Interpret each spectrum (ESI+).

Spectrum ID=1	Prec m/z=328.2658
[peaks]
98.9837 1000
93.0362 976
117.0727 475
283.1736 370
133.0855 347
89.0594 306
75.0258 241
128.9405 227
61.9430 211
No annotation. The spectrum may be mixed. Elutes at 367 s. CE 35.

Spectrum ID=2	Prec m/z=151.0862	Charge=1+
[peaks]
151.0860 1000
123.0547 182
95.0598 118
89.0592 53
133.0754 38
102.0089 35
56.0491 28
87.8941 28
Likely formula C8H10N2O ([M+H]+, ion C8H11N2O+). Elutes at 370 s. CE 35.
Annotated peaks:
- m/z 151.0860 C8H11N2O+ (precursor)
- m/z 133.0754 C8H9N2+ (loss of H2O)
- m/z 123.0547 C6H7N2O+ (loss of C2H4)
- m/z 95.0598 C5H7N2+ (loss of C3H4O)
- m/z 56.0491 C3H6N+ (loss of C5H5NO)

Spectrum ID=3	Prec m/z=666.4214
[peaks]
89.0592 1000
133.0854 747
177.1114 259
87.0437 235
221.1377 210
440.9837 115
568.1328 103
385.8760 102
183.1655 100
Likely formula C29H60O15 ([M+NH4]+, ion C29H64NO15+). Class: Organooxygen compounds. The spectrum may be mixed. Elutes at 381 s. CE 35.
Possible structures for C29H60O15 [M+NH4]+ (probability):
- COCCOCCOCCOCCOCCOCCOCCOCCOCCOCCOCCOCCOCCOCCO: 0.16
- OCCOCCOCCOCCOCCOCCOCCCOCCOCCOCCOCCOCCOCCOCCO (in silico): 0.06
- not listed: 0.78
Annotated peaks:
- m/z 221.1377 C10H21O5+
- m/z 177.1114 C8H17O4+
- m/z 133.0854 C6H13O3+
- m/z 89.0592 C4H9O2+
- m/z 87.0437 C4H7O2+

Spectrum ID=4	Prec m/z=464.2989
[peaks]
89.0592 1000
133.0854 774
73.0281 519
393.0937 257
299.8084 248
Formula candidates: C26H42NO6+ (72% of fragment height). The spectrum may be mixed. Elutes at 387 s. CE 35.

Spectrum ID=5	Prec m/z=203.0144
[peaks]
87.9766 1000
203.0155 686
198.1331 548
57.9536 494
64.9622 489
Likely inorganic or metal-containing ion. Elutes at 388 s. CE 35.

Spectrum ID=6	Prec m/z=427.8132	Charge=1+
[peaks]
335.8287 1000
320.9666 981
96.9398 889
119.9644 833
Likely inorganic or metal-containing ion. Elutes at 396 s. CE 35.

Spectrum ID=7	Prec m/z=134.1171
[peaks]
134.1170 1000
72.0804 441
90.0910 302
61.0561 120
Likely formula C6H15NO2 ([M+H]+, ion C6H16NO2+). Elutes at 402 s. CE 35.
Possible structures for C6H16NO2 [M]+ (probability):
- bis(2-hydroxyethyl)-dimethylazanium, C[N+](C)(CCO)CCO: 0.07
- 1-hydroxyethyl-(2-hydroxyethyl)-dimethylazanium, CC(O)[N+](C)(C)CCO: 0.05
- not listed: 0.88
Annotated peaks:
- m/z 134.1170 C6H16NO2+ (precursor)
- m/z 90.0910 C4H12NO+ (loss of C2H4O)
- m/z 72.0804 C4H10N+ (loss of C2H6O2)

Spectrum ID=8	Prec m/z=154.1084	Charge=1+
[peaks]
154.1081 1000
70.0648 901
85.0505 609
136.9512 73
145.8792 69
Likely formula C6H11N5 ([M+H]+, ion C6H12N5+). Elutes at 413 s. CE 35.
Annotated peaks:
- m/z 154.1081 C6H12N5+ (precursor)
- m/z 70.0648 C4H8N+ (loss of C2H4N4)

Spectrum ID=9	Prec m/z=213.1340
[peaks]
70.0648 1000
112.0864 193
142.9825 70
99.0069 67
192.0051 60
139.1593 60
Ion formula probably C9H17N4O2+. Elutes at 416 s. CE 35.
Possible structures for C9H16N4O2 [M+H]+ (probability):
- C#CCNC(CCCN=C(N)N)C(=O)O: 0.09
- prop-2-ynyl 2-amino-5-(diaminomethylideneamino)pentanoate, C#CCOC(=O)C(N)CCCN=C(N)N: 0.03
- not listed: 0.88
Annotated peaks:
- m/z 112.0864 C5H10N3+ (loss of C4H7NO2)
- m/z 70.0648 C4H8N+ (loss of C5H9N3O2)

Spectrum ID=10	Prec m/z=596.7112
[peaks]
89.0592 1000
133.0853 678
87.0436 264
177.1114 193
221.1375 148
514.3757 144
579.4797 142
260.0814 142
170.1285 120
No annotation. The spectrum may be mixed. Elutes at 417 s. CE 35.

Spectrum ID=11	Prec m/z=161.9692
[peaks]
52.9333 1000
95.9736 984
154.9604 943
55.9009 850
Likely inorganic or metal-containing ion. Elutes at 418 s. CE 35.

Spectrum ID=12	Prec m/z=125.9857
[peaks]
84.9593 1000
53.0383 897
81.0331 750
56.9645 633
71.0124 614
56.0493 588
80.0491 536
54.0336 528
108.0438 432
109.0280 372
Unassigned. The spectrum may be mixed. Elutes at 429 s. CE 35.

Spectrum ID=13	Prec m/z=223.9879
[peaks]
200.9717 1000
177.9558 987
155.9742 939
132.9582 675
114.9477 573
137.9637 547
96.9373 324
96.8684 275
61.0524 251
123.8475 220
Likely inorganic or metal-containing ion. Elutes at 430 s. CE 35.

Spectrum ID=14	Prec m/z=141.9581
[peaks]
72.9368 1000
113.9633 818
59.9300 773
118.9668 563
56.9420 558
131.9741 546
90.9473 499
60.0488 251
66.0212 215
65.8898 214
Likely inorganic or metal-containing ion. Elutes at 431 s. CE 35.

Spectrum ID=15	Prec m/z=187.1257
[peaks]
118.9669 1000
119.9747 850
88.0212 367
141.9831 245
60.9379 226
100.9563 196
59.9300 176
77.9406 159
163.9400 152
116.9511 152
Likely inorganic or metal-containing ion. The spectrum may be mixed. Elutes at 431 s. CE 35.

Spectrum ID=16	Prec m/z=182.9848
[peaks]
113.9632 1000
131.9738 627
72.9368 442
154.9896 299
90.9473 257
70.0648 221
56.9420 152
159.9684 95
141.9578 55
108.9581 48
Likely inorganic or metal-containing ion. Elutes at 432 s. CE 35.

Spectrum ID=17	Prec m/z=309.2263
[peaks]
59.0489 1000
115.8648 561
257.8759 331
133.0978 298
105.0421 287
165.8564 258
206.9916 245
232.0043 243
Tentatively PPG (5), CC(O)COC(C)COC(C)COC(C)COC(C)CO (C15H32O6, [M+H]+). Some main peaks are unassigned, so the spectrum may be mixed. The spectrum may be mixed. Elutes at 438 s. CE 35.

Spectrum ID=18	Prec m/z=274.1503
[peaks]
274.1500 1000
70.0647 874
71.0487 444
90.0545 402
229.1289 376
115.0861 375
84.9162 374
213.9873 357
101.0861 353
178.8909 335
The ion is C10H20N5O4+. This scan alone may not settle the call. Elutes at 454 s. CE 35.

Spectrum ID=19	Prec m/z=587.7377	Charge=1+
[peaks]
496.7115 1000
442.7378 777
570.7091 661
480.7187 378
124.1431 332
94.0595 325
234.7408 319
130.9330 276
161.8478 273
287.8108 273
Likely inorganic or metal-containing ion. Elutes at 455 s. CE 35.

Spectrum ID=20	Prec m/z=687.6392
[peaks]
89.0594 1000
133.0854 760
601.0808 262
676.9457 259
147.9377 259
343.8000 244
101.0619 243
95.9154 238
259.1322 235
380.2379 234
No confident match or formula. The spectrum may be mixed. Elutes at 456 s. CE 35.

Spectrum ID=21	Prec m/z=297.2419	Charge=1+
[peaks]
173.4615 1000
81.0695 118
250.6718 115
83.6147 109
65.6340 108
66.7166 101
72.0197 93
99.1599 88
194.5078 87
Ion formula probably C18H33O3+. This scan alone may not settle the call. Some main peaks are unassigned, so the spectrum may be mixed. Elutes at 458 s. CE 35.

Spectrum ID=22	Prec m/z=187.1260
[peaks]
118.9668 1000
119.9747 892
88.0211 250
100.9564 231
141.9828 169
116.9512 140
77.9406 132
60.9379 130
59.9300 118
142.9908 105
Ion formula probably C9H19N2S+. Some main peaks are unassigned, so the spectrum may be mixed. The spectrum may be mixed. Elutes at 469 s. CE 35.

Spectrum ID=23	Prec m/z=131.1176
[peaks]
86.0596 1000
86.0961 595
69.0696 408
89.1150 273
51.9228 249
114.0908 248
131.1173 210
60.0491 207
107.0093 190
Likely formula C6H14N2O ([M+H]+, ion C6H15N2O+). Class: Carboxylic acids and derivatives. The spectrum may be mixed. Elutes at 470 s. CE 35.
Possible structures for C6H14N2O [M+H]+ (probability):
- N-(5-aminopentyl)formamide, NCCCCCNC=O: 0.34
- not listed: 0.66
Annotated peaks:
- m/z 131.1173 C6H15N2O+ (precursor)
- m/z 114.0908 C6H12NO+ (loss of NH3)
- m/z 86.0961 C5H12N+ (loss of CH3NO)
- m/z 86.0596 C4H8NO+ (loss of C2H7N)
- m/z 69.0696 C5H9+ (loss of CH6N2O)

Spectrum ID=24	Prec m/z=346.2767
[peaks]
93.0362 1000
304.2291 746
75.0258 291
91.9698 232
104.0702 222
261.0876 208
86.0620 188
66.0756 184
Mass differences fit C3H6 to 304.2291. Formula candidates: C19H40NO2S+ (62% of fragment height). Elutes at 473 s. CE 35.

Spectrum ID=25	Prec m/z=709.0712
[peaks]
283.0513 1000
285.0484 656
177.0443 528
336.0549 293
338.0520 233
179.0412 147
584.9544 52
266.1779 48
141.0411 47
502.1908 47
Unknown. Elutes at 476 s. CE 35.

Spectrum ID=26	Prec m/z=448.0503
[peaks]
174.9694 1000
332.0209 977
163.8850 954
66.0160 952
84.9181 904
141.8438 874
Likely inorganic or metal-containing ion. Elutes at 480 s. CE 35.

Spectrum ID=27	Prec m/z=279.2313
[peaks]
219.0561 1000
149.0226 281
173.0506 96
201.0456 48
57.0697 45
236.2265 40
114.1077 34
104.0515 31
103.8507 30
The ion is C18H31O2+. May be an in-source fragment. The spectrum may be mixed. Elutes at 482 s. CE 35.

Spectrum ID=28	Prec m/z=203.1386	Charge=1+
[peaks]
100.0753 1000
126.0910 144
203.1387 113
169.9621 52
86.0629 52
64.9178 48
Likely formula C9H18N2O3 ([M+H]+, ion C9H19N2O3+). Elutes at 495 s. CE 35.
Possible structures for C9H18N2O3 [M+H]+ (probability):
- N-Acetylisoputreanine, CC(=O)NCCCNCCCC(=O)O: 0.27
- not listed: 0.73
Annotated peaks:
- m/z 203.1387 C9H19N2O3+ (precursor)
- m/z 126.0910 C7H12NO+ (loss of C2H7NO2)
- m/z 100.0753 C5H10NO+ (loss of C4H9NO2)

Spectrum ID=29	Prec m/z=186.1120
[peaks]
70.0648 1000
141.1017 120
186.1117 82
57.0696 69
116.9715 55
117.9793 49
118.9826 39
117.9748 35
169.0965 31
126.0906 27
Likely formula C9H15NO3 ([M+H]+, ion C9H16NO3+). This scan alone may not settle the call. The spectrum may be mixed. Elutes at 498 s. CE 35.
Possible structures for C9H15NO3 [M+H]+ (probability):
- Ecgonine, CN1C2CCC1C(C(=O)O)C(O)C2: 0.20
- not listed: 0.80
Annotated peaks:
- m/z 186.1117 C9H16NO3+ (precursor)
- m/z 70.0648 C4H8N+ (loss of C5H8O3)
- m/z 57.0696 C4H9+ (loss of C5H7NO3)

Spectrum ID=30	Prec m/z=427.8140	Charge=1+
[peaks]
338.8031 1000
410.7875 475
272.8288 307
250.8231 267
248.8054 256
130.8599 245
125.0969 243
Likely inorganic or metal-containing ion. Elutes at 499 s. CE 35.

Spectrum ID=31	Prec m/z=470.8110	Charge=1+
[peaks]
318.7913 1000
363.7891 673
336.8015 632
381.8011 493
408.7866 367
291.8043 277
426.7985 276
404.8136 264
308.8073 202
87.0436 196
Likely inorganic or metal-containing ion. Elutes at 499 s. CE 35.

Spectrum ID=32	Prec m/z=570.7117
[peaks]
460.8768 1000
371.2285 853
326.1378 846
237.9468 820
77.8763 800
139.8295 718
Likely inorganic or metal-containing ion. Elutes at 500 s. CE 35.

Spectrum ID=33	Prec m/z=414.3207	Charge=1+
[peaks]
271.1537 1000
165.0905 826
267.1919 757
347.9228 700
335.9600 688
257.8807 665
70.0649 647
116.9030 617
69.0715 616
Ion formula probably C23H44NO5+. Some main peaks are unassigned, so the spectrum may be mixed. Elutes at 513 s. CE 35.

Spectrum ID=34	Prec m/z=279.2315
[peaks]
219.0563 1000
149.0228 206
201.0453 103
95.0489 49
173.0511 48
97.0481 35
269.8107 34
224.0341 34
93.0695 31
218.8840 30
Ion formula probably C18H31O2+. Another ion of the same compound would help confirm this. Some main peaks are unassigned, so the spectrum may be mixed. The spectrum may be mixed. Elutes at 517 s. CE 35.

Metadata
Organism or sample type: Homo sapiens
MS platform: Obitrap ID-X Tribrid
Time: 2-10 days (fresh, pre-placement)
Decomposition stage: Fresh
Clinical group: deceased body donor
Method: HILIC, positive ESI, metabolomics
Material: tibial bone
Title: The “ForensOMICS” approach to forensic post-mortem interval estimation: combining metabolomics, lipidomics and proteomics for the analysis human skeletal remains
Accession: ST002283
